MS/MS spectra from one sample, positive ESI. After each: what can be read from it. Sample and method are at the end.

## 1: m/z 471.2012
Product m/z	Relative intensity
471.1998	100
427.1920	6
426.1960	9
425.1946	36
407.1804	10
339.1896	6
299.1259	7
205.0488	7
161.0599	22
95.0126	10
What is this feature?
[M+H]+ of C26H30O8; best candidate, uncertain: Limonin, CC1(C)OC2CC(=O)OCC23C1CC(=O)C1(C)C3CCC2(C)C(c3ccoc3)OC(=O)C3OC321. Observed at 292 s.
Possible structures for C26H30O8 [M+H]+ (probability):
0.57 Limonin, CC1(C)OC2CC(=O)OCC23C1CC(=O)C1(C)C3CCC2(C)C(c3ccoc3)OC(=O)C3OC321
0.12 CC12COC3C1C(C)(C=CC(=O)O2)C1CCC2(C)C(c4ccoc4)OC(=O)C4OC42C1(C)C3O
0.08 CC1(O)CC2CC(=O)OCC23C1CC(=O)C1(C)C3CCC2(C)C(c3ccoc3)OC(=O)C3OC321
0.07 CC1(C)OC2CC(=O)OCC23C1CC(=O)C1(C)C3CCC2(C)C(c3ccco3)OC(=O)C3OC321
0.16 none of these
Peak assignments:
95.0126 C5H3O2+
161.0599 C10H9O2+
205.0488 C11H9O4+
299.1259 C18H19O4+
425.1946 C25H29O6+ (CH2O2 lost)
471.1998 precursor

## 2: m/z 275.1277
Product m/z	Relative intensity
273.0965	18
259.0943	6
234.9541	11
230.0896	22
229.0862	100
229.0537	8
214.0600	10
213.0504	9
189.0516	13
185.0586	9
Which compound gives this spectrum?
Best ion formula, uncertain: C16H19O4+. Observed at 294 s.
Peak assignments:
185.0586 C12H9O2+ (C4H10O2 lost)
229.0862 C14H13O3+ (C2H6O lost)
259.0943 C15H15O4+ (CH4 lost)

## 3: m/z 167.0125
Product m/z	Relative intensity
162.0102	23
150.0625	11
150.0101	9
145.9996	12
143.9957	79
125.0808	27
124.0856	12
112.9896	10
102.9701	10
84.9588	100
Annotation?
Likely inorganic or metal-containing ion. Observed at 303 s.

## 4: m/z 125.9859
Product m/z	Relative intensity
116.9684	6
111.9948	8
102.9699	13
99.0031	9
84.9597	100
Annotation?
Likely calcium adduct ion: CaC3H4NO2+. Observed at 304 s.

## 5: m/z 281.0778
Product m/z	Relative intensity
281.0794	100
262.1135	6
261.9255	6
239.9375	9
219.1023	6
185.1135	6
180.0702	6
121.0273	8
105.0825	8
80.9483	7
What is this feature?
Composition C15H14NaO4+; not identified further. This ion alone may not settle the call. Observed at 305 s.

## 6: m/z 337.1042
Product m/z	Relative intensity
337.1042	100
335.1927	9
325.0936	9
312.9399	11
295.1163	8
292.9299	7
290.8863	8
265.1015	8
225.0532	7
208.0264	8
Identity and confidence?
Best ion formula, uncertain: C18H18NaO5+. This ion alone may not settle the call. Observed at 305 s.

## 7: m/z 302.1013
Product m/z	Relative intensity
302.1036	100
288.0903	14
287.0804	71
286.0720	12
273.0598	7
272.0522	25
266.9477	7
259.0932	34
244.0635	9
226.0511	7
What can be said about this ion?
C16H16NO5+; most likely C16H15NO5 as [M+H]+. No structure assigned. This scan alone may not settle the call. Observed at 305 s.
Possible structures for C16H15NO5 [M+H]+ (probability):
0.22 Citrusinine I, COc1cc(O)c2c(=O)c3cccc(O)c3n(C)c2c1OC
0.11 Citpressine I, COc1cc(O)c2c(=O)c3ccc(O)c(OC)c3n(C)c2c1
0.05 1,5-dihydroxy-2,3-dimethoxy-10-methyl-9-acridone, COc1cc2c(c(O)c1OC)c(=O)c1cccc(O)c1n2C
0.62 none of these
Peak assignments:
226.0511 C13H8NO3+ (C3H8O2 lost)
272.0522 C14H10NO5+ (C2H6 lost)
286.0720 C15H12NO5+ (CH4 lost)
302.1036 precursor

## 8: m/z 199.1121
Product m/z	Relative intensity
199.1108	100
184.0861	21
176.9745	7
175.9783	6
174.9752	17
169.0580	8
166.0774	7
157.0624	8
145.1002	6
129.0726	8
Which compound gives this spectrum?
Best ion formula, uncertain: C14H15O+. Observed at 306 s.

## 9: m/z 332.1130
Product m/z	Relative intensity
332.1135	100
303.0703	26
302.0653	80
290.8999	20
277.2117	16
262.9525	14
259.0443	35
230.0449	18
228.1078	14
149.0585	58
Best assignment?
Best ion formula, uncertain: C17H18NO6+. Observed at 308 s.

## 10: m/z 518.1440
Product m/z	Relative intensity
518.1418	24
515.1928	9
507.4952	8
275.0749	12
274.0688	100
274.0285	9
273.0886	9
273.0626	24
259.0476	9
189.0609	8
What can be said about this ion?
C28H24NO9+; most likely C28H23NO9 as [M+H]+. No structure assigned. Class: Quinolines and derivatives. This scan alone may not settle the call. Observed at 310 s.
Possible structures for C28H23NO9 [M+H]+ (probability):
0.23 COc1cc(O)c2c(=O)c3ccc(O)c(OC4c5c(ccc6ccc(=O)oc56)OC(C)(C)C4O)c3[nH]c2c1
0.77 none of these
Peak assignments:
273.0886 C19H13O2+
274.0688 C14H12NO5+
518.1418 precursor

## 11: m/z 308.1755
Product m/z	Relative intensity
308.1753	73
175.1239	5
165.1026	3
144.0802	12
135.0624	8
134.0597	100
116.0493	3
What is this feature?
Likely Evodiamide, CNc1ccccc1C(=O)N(C)CCc1c[nH]c2ccccc12 (C19H21N3O, [M+H]+). Observed at 312 s.
Possible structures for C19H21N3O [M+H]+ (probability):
0.74 Evodiamide, CNc1ccccc1C(=O)N(C)CCc1c[nH]c2ccccc12
0.26 none of these
Peak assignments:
134.0597 C8H8NO+ from *C(=O)c1ccccc1NC
144.0802 C10H10N+ from *CCc1c[nH]c2ccccc12
175.1239 C11H15N2+ from *N(C)CCc1c[nH]c2ccccc12
308.1753 precursor

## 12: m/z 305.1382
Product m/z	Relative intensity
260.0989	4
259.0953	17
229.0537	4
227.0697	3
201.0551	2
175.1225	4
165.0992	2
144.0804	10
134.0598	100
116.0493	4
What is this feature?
Best ion formula, uncertain: C17H21O5+. Some main peaks are unassigned, so the spectrum may be mixed. Observed at 313 s.

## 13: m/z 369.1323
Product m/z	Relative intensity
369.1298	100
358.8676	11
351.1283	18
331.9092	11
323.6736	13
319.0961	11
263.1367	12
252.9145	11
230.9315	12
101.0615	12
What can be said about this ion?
Best ion formula, uncertain: C19H22NaO6+. This scan alone may not settle the call. Some main peaks are unassigned, so the spectrum may be mixed. Observed at 313 s.

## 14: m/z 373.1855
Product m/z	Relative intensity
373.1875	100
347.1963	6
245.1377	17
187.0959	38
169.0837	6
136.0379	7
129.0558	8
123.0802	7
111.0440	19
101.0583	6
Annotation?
Composition C18H29O8+; not identified further. This scan alone may not settle the call. Observed at 314 s.
Peak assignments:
101.0583 C5H9O2+
111.0440 C6H7O2+
123.0802 C8H11O+
129.0558 C6H9O3+
187.0959 C9H15O4+
245.1377 C12H21O5+
373.1875 precursor

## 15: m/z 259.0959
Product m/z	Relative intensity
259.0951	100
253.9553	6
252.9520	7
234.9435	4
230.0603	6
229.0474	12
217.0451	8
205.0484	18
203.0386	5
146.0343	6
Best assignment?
Best ion formula, uncertain: C15H15O4+. Observed at 315 s.

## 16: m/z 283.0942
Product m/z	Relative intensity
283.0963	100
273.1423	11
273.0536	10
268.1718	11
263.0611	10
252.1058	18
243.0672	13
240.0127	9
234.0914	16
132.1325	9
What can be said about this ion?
Composition C15H16NaO4+; not identified further. This ion alone may not settle the call. Observed at 318 s.

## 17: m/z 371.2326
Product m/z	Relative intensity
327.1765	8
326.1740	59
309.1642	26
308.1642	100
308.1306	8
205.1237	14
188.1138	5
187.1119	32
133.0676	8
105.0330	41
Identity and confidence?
Best ion formula, uncertain: C22H31N2O3+. Observed at 320 s.
Peak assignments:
105.0330 C7H5O+
187.1119 C13H15O+
205.1237 C13H17O2+
308.1642 C20H22NO2+ (C2H9NO lost)
326.1740 C20H24NO3+ (C2H7N lost)

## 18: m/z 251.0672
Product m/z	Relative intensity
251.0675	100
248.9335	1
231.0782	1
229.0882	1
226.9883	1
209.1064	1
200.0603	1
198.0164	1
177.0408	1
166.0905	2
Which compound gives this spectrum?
Composition C14H12NaO3+; not identified further. This ion alone may not settle the call. Observed at 321 s.

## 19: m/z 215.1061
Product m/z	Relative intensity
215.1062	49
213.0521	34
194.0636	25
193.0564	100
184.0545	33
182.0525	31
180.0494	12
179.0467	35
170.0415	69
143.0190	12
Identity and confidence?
Best ion formula, uncertain: C14H15O2+. This scan alone may not settle the call. Some main peaks are unassigned, so the spectrum may be mixed. Observed at 322 s.

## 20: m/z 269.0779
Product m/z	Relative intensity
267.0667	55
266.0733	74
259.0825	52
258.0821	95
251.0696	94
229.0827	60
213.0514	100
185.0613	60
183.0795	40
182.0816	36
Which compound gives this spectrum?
Best ion formula, uncertain: C14H14NaO4+. This scan alone may not settle the call. Some main peaks are unassigned, so the spectrum may be mixed. Observed at 325 s.

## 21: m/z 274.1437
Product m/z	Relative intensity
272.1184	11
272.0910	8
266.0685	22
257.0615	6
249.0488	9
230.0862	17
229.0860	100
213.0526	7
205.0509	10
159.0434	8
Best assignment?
Best ion formula, uncertain: C16H20NO3+. Observed at 326 s.
Peak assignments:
159.0434 C10H7O2+
229.0860 C14H13O3+ (C2H7N lost)

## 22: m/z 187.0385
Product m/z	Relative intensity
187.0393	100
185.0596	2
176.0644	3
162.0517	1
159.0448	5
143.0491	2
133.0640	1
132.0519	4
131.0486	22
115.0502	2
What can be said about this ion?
C11H7O3+; most likely C11H6O3 as [M+H]+. No structure assigned. Class: Coumarins and derivatives. This scan alone may not settle the call. Observed at 328 s.
Possible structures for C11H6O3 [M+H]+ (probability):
0.18 angelicin, O=c1ccc2ccc3occc3c2o1
0.09 Pseudoisopsoralen, O=c1ccc2ccc3ccoc3c2o1
0.07 Psoralen, O=c1ccc2cc3ccoc3cc2o1
0.07 pyrano[3,2-b][1]benzofuran-2-one, O=c1ccc2oc3ccccc3c2o1
0.06 furo[2,3-f]chromen-9-one, O=c1ccoc2ccc3ccoc3c12
0.53 none of these
Peak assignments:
131.0486 C9H7O+ (C2O2 lost)
143.0491 C10H7O+ (CO2 lost)
159.0448 C10H7O2+ (CO lost)
187.0393 precursor

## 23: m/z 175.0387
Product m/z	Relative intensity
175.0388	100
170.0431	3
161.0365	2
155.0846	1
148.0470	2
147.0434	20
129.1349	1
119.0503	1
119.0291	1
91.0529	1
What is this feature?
C10H7O3+; most likely C10H6O3 as [M+H]+. No structure assigned. This scan alone may not settle the call. Observed at 329 s.
Possible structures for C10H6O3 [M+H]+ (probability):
0.27 Lawsone, O=C1C=C(O)c2ccccc2C1=O
0.03 O=C1C=CC=C1OC1=CC=CC1=O
0.70 none of these
Peak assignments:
91.0529 C7H7+ (C3O3 lost)
119.0503 C8H7O+ (C2O2 lost)
147.0434 C9H7O2+ (CO lost)
175.0388 precursor

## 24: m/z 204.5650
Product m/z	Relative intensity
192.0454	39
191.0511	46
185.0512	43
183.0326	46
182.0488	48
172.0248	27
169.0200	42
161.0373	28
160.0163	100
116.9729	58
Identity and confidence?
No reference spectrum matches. Formula: undetermined. Observed at 332 s.

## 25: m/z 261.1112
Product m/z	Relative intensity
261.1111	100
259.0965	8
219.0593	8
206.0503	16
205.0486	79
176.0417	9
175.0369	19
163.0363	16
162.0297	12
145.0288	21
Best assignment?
C15H17O4+; most likely C15H16O4 as [M+H]+. No structure assigned. Observed at 333 s.
Possible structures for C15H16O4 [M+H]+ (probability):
0.18 8-hydroxy-7-methoxy-3-(2-methylbut-3-en-2-yl)chromen-2-one, C=CC(C)(C)c1cc2ccc(OC)c(O)c2oc1=O
0.04 8-hydroxy-5-methoxy-3-(1-pentenyl)isocoumarin, CCCC=Cc1cc2c(OC)ccc(O)c2c(=O)o1
0.04 3-(1,1-Dimethylallyl)scopoletin, C=CC(C)(C)c1cc2cc(OC)c(O)cc2oc1=O
0.74 none of these
Peak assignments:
145.0288 C9H5O2+
205.0486 C11H9O4+ (C4H8 lost)
261.1111 precursor

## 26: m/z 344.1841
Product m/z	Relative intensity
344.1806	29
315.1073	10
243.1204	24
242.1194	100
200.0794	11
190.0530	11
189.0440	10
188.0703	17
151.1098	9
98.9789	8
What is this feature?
Best ion formula, uncertain: C20H26NO4+. This scan alone may not settle the call. Observed at 334 s.

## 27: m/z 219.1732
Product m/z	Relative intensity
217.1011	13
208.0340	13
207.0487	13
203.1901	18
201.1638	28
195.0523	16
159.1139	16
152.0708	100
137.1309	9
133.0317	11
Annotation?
Composition C15H23O+; not identified further. This scan alone may not settle the call. Some main peaks are unassigned, so the spectrum may be mixed. Observed at 335 s.

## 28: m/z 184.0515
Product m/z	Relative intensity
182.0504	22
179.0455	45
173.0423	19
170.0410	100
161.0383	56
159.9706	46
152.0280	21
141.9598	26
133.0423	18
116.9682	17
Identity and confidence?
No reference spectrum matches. Formula: undetermined. Observed at 336 s.

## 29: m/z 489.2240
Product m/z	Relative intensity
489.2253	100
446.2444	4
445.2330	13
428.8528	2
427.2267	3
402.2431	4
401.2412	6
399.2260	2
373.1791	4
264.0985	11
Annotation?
C28H34NaO6+; most likely C28H34O6 as [M+Na]+. No structure assigned. Observed at 337 s.
Peak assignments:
399.2260 C26H32NaO2+ (C2H2O4 lost)
401.2412 C26H34NaO2+ (C2O4 lost)
427.2267 C27H32NaO3+ (CH2O3 lost)
445.2330 C27H34NaO4+ (CO2 lost)
489.2253 precursor

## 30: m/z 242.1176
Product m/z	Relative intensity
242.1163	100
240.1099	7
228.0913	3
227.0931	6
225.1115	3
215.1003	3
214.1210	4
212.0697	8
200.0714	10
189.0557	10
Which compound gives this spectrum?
Composition C15H16NO2+; not identified further. Observed at 338 s.

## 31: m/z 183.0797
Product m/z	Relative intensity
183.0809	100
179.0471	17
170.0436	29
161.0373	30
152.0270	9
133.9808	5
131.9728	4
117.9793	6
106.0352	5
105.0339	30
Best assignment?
Composition C13H11O+; not identified further. This scan alone may not settle the call. Observed at 338 s.

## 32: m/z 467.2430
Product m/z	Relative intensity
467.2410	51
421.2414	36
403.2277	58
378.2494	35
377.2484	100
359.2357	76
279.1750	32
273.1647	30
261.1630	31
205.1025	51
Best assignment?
Best ion formula, uncertain: C28H35O6+. Observed at 340 s.
Peak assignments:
205.1025 C16H13+
261.1630 C20H21+
273.1647 C21H21+
279.1750 C20H23O+
359.2357 C26H31O+
377.2484 C26H33O2+ (C2H2O4 lost)
403.2277 C27H31O3+ (CH2O2 + H2O lost)
467.2410 precursor

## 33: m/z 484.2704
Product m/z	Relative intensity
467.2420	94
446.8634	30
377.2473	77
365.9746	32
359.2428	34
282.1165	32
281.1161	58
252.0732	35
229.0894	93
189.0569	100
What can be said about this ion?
Best ion formula, uncertain: C28H38NO6+. This scan alone may not settle the call. Observed at 340 s.
Peak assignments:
281.1161 C18H17O3+
377.2473 C26H33O2+
467.2420 C28H35O6+ (NH3 lost)

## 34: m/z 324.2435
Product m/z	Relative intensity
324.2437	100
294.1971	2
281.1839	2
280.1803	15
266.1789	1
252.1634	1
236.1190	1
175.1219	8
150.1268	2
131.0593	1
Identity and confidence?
Likely 4-[4-(diethylamino)benzenecarboximidoyl]-N,N-diethylaniline, CCN(CC)c1ccc(C(=N)c2ccc(N(CC)CC)cc2)cc1 (C21H29N3, [M+H]+). Class: Benzene and substituted derivatives. Observed at 341 s.
Possible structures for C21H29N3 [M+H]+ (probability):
0.71 4-[4-(diethylamino)benzenecarboximidoyl]-N,N-diethylaniline, CCN(CC)c1ccc(C(=N)c2ccc(N(CC)CC)cc2)cc1
0.03 4-[[4-(diethylamino)phenyl]iminomethyl]-N,N-diethylaniline, CCN(CC)c1ccc(C=Nc2ccc(N(CC)CC)cc2)cc1
0.26 none of these
Peak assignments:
131.0593 C8H7N2+
150.1268 C10H16N+ from *c1ccc(N(CC)CC)cc1
175.1219 C11H15N2+ from *C(=N)c1ccc(N(CC)CC)cc1
280.1803 C18H22N3+ (C3H8 lost)
294.1971 C19H24N3+ (C2H6 lost)
324.2437 precursor

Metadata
Organism: Citrus sinensis
MS platform: maXis 4G
Study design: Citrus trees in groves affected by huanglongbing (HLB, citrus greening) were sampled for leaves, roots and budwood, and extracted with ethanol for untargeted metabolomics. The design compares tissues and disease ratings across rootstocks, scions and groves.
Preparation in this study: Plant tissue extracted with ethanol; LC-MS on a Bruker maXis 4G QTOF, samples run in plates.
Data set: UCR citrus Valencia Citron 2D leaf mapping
